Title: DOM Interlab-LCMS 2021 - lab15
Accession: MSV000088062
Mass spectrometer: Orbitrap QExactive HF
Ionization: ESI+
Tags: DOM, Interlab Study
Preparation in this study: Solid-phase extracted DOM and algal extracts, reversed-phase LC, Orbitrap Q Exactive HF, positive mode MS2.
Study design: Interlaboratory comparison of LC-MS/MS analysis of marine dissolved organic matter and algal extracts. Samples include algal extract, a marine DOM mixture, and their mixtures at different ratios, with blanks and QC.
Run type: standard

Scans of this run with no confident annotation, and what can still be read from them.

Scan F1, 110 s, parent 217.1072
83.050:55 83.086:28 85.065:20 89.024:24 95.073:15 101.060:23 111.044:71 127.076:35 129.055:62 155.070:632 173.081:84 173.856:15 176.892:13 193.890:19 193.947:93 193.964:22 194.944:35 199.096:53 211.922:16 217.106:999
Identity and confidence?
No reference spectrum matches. No confident formula. Small ions: 127.076 C7H11O2+, 111.044 C6H7O2+, 83.050 C5H7O+.

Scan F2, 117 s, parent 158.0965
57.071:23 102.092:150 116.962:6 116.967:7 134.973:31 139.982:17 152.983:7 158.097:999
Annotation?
Best ion formula, uncertain: C11H12N+. This scan alone may not settle the call.

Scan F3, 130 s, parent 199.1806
74.097:899[C4H12N+] 100.076:543[C5H10NO+] 112.145:61 174.986:77 175.984:143 176.000:93 199.180:999[precursor]
Which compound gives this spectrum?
Ion C11H23N2O+, likely [M+H]+ of C11H22N2O; structure open. Class: Organic carbonic acids and derivatives.
Structure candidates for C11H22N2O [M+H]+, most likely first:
3-cyclohexyl-1,1-diethylurea, CCN(CC)C(=O)NC1CCCCC1: 15%
something else: 85%

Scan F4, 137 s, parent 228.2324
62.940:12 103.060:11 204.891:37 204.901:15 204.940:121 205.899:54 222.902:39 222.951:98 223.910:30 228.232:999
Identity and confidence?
Likely inorganic or metal-containing ion.

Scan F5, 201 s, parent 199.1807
74.097:840[C4H12N+] 100.076:371[C5H10NO+] 143.086:83 171.116:58 174.985:60 175.985:144 176.001:57 199.180:999[precursor]
Best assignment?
Ion C11H23N2O+, likely [M+H]+ of C11H22N2O; structure open. Class: Organic carbonic acids and derivatives.
Structure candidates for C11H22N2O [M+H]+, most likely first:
3-cyclohexyl-1,1-diethylurea, CCN(CC)C(=O)NC1CCCCC1: 15%
something else: 85%

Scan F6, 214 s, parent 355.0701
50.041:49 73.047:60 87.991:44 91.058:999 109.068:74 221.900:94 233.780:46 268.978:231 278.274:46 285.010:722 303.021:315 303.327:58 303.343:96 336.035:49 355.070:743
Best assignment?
Likely siloxane background ion.

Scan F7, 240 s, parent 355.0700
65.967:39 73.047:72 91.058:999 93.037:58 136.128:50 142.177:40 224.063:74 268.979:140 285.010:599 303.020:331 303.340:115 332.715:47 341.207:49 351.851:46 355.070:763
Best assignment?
Likely siloxane background ion.

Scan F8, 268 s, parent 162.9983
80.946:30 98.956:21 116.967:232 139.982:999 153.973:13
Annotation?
Likely inorganic or metal-containing ion.

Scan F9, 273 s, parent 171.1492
50.003:14 72.045:153[C3H6NO+] 83.086:42[C6H11+] 89.072:390[C3H9N2O+] 93.928:14 125.961:50 128.951:28 130.966:34 133.157:15 142.816:17 143.085:22 146.961:66 147.945:36 147.964:50 148.019:23 148.977:249 156.094:18 171.149:999[precursor]
What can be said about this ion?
[M+H]+ of C9H18N2O; best candidate, uncertain: 3-Cyclohexyl-1,1-dimethylurea, CN(C)C(=O)NC1CCCCC1.
Structure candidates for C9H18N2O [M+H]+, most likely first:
3-Cyclohexyl-1,1-dimethylurea, CN(C)C(=O)NC1CCCCC1: 56%
something else: 44%

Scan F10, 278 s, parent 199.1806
60.043:58 71.947:63 74.097:853[C4H12N+] 80.116:60 81.024:63 90.985:58 99.953:58 100.076:502[C5H10NO+] 104.849:59 162.881:72 174.985:94 175.985:138 176.001:72 194.956:74 199.180:999[precursor]
Which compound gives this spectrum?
Ion C11H23N2O+, likely [M+H]+ of C11H22N2O; structure open. Class: Organic carbonic acids and derivatives. This scan alone may not settle the call.
Structure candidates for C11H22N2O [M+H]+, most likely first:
3-cyclohexyl-1,1-diethylurea, CCN(CC)C(=O)NC1CCCCC1: 18%
something else: 82%

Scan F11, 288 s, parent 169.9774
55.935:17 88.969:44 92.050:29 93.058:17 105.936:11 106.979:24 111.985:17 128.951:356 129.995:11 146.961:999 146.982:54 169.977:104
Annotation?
Likely inorganic or metal-containing ion.

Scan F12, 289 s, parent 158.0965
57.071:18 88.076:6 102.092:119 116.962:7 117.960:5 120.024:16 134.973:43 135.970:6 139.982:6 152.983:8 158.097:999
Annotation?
Best ion formula, uncertain: C11H12N+. This scan alone may not settle the call.

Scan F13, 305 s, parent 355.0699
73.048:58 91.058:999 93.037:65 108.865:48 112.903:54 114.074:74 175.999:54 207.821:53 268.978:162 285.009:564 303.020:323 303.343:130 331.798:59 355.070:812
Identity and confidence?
Likely siloxane background ion.

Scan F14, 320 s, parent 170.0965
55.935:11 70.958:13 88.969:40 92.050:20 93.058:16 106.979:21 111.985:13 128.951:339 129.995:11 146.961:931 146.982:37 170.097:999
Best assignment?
Best ion formula, uncertain: C12H12N+. Much of the strong signal is not assigned to this ion.

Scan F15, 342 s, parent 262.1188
69.071:22[C5H9+] 86.097:39[C5H12N+] 148.051:11 149.035:37[C7H5N2O2+] 173.107:31[C11H13N2+] 174.066:8 199.086:20[C12H11N2O+] 202.061:76[C10H8N3O2+] 216.113:31[C12H14N3O+] 217.097:297[C12H13N2O2+] 220.072:179[C10H10N3O3+] 234.124:138 244.108:11 262.119:999[precursor]
Best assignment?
Likely Imazapyr, CC(C)C1(C)NC(c2ncccc2C(=O)O)=NC1=O (C13H15N3O3, [M+H]+). Class: Carboxylic acids and derivatives.
Structure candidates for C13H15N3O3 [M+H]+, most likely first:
Imazapyr, CC(C)C1(C)NC(c2ncccc2C(=O)O)=NC1=O: 86%
something else: 14%

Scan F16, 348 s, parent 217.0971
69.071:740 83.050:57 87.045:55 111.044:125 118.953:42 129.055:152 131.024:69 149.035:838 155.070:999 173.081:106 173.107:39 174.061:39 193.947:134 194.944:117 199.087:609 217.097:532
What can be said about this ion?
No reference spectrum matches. No confident formula. Neutral losses: H2O to 199.087, C5H8 to 149.035. Small ions: 111.044 C6H7O2+, 87.045 C4H7O2+, 83.050 C5H7O+, 69.071 C5H9+.

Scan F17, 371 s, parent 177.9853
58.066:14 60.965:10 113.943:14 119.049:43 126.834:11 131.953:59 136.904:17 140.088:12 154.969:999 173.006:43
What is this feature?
Likely inorganic or metal-containing ion.

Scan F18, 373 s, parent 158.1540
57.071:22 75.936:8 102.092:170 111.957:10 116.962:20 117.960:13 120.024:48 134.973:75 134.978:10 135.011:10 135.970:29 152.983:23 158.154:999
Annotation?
Ion C9H20NO+, likely [M+H]+ of C9H19NO; structure open.

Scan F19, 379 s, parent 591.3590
55.034:47 87.045:69[C4H7O2+] 89.060:999[C4H9O2+] 107.071:87[C4H11O3+] 133.086:646[C6H13O3+] 177.112:186[C8H17O4+] 303.324:73 303.344:321 338.666:54 357.114:51 410.057:44 438.661:50 463.366:53 538.201:44 552.955:43 581.954:43
Annotation?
[M+H]+ of C26H54O14; best candidate, uncertain: HO-PEG13-OH, OCCOCCOCCOCCOCCOCCOCCOCCOCCOCCOCCOCCOCCO. This ion alone may not settle the call.
